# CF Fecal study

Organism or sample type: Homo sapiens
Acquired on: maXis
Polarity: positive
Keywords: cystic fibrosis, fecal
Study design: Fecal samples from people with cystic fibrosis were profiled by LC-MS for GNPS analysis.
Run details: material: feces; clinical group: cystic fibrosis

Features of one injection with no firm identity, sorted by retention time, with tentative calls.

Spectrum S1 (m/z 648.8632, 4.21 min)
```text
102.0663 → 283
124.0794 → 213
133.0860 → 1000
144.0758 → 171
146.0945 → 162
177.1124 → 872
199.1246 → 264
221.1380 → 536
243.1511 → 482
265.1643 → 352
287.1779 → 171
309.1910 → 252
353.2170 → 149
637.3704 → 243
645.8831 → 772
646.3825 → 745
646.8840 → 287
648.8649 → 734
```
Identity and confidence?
By mass alone: 144.0758 C5H10N3O2+, 133.0860 C6H13O3+. Possible markers: 133.0860 (polyethylene glycol unit). Formula: undetermined. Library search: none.

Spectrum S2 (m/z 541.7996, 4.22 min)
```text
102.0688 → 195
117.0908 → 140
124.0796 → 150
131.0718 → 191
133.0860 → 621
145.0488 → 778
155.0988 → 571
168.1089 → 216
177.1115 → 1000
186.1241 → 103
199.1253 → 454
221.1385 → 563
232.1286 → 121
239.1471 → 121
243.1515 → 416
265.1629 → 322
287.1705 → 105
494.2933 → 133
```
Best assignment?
By mass alone: 133.0860 C6H13O3+. Possible markers: 133.0860 (polyethylene glycol unit). Formula: undetermined. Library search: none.

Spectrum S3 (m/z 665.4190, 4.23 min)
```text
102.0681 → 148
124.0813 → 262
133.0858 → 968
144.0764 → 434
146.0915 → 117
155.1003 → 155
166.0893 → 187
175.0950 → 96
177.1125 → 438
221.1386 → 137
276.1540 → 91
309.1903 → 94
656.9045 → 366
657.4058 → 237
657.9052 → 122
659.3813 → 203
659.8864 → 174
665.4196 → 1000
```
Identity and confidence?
By mass alone: 146.0915 C5H12N3O2+, 144.0764 C5H10N3O2+. Formula: undetermined. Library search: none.

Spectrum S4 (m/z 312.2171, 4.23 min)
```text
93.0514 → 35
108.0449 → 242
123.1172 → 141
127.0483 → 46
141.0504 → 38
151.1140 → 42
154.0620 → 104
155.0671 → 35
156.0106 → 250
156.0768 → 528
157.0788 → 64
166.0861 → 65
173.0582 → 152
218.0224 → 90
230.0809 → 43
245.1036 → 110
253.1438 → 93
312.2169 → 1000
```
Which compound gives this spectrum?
Mass differences fit C3H9N to 253.1438. By mass alone: 123.1172 C9H15+, 108.0449 C6H6NO+. Formula: undetermined. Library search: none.

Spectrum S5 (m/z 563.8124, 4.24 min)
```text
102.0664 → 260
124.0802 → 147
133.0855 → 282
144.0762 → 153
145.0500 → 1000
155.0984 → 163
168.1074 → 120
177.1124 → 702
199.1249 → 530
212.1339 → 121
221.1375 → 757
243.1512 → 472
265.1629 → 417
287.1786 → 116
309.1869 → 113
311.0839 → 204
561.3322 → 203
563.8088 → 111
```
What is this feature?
By mass alone: 144.0762 C5H10N3O2+. Formula: undetermined. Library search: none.

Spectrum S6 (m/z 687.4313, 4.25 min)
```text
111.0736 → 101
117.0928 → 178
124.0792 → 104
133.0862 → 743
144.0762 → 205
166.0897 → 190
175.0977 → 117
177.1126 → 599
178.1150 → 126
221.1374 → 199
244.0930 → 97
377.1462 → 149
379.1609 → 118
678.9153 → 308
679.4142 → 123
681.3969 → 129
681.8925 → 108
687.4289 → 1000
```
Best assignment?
By mass alone: 144.0762 C5H10N3O2+, 133.0862 C6H13O3+. Possible markers: 133.0862 (polyethylene glycol unit). Formula: undetermined. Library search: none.

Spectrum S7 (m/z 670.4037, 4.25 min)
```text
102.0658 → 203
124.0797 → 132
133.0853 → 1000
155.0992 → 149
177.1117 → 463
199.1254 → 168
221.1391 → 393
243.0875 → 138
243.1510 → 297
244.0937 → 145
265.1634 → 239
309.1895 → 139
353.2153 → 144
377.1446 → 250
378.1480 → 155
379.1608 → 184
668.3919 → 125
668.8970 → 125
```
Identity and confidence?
By mass alone: 102.0658 C3H8N3O+. Formula: undetermined. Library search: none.

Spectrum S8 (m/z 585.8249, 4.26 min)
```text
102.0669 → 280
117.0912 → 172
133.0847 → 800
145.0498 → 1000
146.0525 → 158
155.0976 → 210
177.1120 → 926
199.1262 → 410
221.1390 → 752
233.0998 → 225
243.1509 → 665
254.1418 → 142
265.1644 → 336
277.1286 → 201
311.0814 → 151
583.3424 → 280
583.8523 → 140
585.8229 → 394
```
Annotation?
By mass alone: 117.0912 C6H13O2+. Formula: undetermined. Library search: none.
